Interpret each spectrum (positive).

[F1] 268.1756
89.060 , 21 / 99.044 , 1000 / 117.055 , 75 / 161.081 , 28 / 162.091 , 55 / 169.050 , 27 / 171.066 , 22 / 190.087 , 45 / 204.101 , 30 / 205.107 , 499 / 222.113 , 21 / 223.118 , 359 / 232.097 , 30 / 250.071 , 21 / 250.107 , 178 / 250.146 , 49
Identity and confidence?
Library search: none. No confident formula. Retention 2.4 min.

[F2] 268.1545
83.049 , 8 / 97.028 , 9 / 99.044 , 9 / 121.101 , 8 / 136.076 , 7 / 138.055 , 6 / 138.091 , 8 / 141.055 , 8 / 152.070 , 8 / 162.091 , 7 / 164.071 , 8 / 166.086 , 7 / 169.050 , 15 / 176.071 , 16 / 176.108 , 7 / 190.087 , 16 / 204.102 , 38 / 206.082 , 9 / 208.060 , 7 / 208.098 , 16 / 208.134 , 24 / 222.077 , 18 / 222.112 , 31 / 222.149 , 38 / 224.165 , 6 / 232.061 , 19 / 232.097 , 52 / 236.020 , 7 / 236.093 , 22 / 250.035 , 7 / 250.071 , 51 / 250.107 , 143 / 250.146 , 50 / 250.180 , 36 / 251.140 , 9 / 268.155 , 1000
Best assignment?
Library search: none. No confident formula. By mass alone: 141.055 C7H9O3+, 138.091 C8H12NO+, 121.101 C9H13+, 97.028 C5H5O2+, 83.049 C5H7O+. Retention 2.5 min.

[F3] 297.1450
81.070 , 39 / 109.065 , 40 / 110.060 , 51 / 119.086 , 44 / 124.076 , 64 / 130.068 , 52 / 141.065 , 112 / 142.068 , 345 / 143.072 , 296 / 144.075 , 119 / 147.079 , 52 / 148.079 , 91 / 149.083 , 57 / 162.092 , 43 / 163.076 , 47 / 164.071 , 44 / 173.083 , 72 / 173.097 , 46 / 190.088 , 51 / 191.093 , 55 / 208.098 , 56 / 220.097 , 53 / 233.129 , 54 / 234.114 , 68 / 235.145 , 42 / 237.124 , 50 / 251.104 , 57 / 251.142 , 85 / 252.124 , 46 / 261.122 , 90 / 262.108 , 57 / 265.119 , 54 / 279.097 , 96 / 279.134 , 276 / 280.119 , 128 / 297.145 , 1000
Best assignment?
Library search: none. No confident formula. By mass alone: 173.083 C9H9N4+, 149.083 C7H9N4+, 124.076 C7H10NO+, 119.086 C9H11+, 110.060 C6H8NO+, 109.065 C7H9O+, 81.070 C6H9+. Retention 2.5 min.

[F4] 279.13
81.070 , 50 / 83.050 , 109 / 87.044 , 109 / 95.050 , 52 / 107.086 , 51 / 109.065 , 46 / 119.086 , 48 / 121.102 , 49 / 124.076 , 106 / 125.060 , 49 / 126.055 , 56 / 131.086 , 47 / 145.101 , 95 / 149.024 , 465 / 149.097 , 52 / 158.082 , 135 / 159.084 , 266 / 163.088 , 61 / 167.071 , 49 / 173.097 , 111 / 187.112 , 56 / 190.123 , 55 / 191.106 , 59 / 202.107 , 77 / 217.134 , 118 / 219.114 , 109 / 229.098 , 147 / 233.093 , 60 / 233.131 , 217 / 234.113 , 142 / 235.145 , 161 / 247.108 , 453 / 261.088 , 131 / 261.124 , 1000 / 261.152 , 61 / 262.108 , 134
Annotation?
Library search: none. No confident formula. By mass alone: 126.055 C6H8NO2+, 124.076 C7H10NO+, 107.086 C8H11+, 95.050 C6H7O+, 87.044 C4H7O2+, 83.050 C5H7O+, 81.070 C6H9+. Retention 2.4 min.

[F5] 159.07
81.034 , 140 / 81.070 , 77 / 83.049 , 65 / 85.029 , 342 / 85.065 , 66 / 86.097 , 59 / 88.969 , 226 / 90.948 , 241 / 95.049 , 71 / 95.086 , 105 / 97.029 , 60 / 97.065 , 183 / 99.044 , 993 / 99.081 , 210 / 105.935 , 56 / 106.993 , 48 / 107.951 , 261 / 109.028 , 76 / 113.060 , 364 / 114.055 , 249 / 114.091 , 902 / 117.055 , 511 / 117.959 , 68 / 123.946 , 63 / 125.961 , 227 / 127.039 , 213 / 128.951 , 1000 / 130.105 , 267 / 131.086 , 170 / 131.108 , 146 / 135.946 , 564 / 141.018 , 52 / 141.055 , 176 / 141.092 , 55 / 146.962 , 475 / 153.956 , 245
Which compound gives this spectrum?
Likely inorganic or metal-containing ion. A better scan would help confirm this. Estimated probability 0.78. Retention 2.5 min.

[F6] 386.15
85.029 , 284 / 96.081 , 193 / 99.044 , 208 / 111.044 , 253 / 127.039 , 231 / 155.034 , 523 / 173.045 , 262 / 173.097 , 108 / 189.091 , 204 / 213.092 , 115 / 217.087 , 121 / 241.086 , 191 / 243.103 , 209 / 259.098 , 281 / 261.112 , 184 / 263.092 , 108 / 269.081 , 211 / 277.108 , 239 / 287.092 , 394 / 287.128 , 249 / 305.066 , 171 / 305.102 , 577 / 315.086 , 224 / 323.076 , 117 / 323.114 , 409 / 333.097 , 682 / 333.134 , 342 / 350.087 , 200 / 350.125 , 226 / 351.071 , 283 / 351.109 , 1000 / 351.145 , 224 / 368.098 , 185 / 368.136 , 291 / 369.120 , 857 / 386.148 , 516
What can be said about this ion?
Reads as calcium adduct ion (CaC16H28NO7+). Estimated probability 0.64. Retention 2.5 min.

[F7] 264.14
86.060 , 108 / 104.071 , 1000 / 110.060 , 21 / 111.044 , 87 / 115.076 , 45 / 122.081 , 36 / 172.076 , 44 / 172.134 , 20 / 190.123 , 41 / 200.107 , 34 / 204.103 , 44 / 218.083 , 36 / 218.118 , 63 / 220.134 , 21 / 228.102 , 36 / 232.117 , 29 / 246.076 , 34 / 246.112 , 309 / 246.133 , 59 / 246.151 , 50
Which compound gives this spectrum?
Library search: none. No confident formula. By mass alone: 86.060 C4H8NO+. Retention 2.3 min.

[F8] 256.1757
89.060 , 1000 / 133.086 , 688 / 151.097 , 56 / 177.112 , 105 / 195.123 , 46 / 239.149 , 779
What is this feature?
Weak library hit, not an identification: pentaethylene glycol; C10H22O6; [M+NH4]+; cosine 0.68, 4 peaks. No confident formula. By mass alone: 151.097 C6H15O4+. Retention 2.3 min.

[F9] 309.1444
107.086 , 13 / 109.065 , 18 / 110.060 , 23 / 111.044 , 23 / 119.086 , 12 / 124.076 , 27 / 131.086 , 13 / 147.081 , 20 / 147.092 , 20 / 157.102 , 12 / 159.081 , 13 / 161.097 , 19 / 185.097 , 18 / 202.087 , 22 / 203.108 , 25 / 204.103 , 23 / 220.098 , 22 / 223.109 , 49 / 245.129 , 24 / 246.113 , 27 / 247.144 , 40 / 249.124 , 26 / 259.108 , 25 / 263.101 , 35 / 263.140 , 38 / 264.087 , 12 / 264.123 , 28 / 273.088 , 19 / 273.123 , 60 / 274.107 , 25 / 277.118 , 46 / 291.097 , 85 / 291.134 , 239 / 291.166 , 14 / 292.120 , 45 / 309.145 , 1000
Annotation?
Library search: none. No confident formula. By mass alone: 147.092 C9H11N2+, 131.086 C10H11+, 124.076 C7H10NO+, 119.086 C9H11+, 111.044 C6H7O2+, 110.060 C6H8NO+, 109.065 C7H9O+, 107.086 C8H11+. Retention 2.5 min.

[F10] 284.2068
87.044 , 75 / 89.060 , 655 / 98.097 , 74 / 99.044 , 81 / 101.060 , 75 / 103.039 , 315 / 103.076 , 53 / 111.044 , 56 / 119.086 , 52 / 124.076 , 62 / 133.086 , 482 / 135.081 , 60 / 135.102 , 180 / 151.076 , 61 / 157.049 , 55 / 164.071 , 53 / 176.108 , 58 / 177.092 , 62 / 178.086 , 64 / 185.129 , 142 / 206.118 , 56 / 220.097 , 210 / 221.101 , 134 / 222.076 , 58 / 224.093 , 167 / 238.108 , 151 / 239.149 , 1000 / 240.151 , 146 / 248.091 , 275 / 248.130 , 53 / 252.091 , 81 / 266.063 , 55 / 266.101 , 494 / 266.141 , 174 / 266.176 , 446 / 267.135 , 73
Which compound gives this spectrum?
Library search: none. No confident formula. By mass alone: 135.102 C6H15O3+. Retention 2.5 min.

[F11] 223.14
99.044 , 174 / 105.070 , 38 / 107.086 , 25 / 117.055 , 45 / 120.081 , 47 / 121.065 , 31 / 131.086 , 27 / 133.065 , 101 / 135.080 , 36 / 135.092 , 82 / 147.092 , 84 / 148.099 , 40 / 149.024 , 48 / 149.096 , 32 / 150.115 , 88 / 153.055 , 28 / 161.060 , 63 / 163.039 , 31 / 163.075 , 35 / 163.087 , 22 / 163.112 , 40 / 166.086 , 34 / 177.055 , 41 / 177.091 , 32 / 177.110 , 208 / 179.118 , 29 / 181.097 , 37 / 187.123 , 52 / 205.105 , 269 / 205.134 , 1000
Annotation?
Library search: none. No confident formula. By mass alone: 99.044 C5H7O2+. Retention 2.5 min.

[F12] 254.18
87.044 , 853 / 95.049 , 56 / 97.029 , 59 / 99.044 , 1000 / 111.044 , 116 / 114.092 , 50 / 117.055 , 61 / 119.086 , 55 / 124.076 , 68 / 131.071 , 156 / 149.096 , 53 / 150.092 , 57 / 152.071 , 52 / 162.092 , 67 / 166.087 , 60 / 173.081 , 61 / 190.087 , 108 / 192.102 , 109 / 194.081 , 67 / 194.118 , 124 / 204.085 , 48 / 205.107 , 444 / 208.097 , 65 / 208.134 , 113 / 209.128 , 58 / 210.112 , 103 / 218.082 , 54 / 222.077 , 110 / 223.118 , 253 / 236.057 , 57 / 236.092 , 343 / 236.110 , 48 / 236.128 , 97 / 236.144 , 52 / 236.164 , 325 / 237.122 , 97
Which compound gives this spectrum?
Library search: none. No confident formula. Retention 2.3 min.

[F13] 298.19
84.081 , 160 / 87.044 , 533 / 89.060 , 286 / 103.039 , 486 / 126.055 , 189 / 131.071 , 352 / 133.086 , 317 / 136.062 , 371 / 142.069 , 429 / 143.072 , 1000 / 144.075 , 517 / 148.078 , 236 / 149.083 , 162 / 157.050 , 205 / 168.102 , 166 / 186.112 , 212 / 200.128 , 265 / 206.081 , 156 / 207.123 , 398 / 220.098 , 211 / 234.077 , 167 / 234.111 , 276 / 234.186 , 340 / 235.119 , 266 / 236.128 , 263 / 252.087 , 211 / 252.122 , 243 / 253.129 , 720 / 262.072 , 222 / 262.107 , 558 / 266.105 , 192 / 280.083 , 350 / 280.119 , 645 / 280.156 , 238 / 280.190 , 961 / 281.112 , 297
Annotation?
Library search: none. No confident formula. By mass alone: 133.086 C6H13O3+, 89.060 C4H9O2+, 87.044 C4H7O2+, 84.081 C5H10N+. Possible markers: 133.086 (polyethylene glycol unit), 89.060 (polyethylene glycol unit), 84.081 (lysine or pipecolate immonium). Retention 2.5 min.

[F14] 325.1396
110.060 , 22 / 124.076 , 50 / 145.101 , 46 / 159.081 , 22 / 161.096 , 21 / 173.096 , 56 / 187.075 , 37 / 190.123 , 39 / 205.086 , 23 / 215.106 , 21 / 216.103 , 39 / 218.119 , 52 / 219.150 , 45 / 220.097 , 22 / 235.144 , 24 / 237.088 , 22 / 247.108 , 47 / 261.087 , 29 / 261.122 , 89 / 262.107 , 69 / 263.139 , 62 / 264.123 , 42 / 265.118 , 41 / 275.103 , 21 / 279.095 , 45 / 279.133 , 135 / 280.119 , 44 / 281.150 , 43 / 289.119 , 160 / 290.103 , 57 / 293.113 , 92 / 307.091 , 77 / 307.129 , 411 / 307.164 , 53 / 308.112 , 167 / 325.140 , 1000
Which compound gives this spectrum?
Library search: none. No confident formula. By mass alone: 145.101 C11H13+, 124.076 C7H10NO+, 110.060 C6H8NO+. Retention 2.4 min.

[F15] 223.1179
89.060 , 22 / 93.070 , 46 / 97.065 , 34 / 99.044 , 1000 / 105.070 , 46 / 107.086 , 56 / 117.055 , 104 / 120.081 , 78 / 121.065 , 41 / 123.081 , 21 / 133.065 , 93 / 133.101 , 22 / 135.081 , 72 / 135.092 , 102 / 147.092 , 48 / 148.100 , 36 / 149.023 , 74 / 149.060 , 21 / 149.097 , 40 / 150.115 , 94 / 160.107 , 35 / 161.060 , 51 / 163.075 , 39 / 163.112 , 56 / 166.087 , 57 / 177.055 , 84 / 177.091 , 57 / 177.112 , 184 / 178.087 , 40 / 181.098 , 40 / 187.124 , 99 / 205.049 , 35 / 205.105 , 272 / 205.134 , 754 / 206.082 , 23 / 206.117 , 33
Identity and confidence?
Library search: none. No confident formula. By mass alone: 135.092 C8H11N2+, 120.081 C8H10N+, 117.055 C5H9O3+. Retention 2.5 min.

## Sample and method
Source given for the study: environmental samples
Acquired on: Q Exactive
Study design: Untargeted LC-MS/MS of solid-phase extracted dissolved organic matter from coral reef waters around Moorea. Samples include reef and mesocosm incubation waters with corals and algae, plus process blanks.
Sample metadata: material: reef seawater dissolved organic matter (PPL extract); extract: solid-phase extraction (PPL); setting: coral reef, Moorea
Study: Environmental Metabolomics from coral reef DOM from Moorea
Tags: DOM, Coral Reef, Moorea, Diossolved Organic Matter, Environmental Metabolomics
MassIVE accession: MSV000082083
